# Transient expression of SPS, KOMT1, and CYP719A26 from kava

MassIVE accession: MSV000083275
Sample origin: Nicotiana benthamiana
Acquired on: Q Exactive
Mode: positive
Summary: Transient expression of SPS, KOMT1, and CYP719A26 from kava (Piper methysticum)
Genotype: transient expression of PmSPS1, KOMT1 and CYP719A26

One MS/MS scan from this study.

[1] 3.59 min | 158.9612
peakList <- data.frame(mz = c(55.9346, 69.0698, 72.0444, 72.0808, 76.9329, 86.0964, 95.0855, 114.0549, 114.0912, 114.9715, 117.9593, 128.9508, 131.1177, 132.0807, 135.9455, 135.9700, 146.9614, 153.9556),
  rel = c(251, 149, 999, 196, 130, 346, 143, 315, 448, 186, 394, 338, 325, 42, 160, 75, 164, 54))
Reads as iron adduct ion (FeC3H5NO3+). This scan alone may not settle the call. Confidence 0.95.
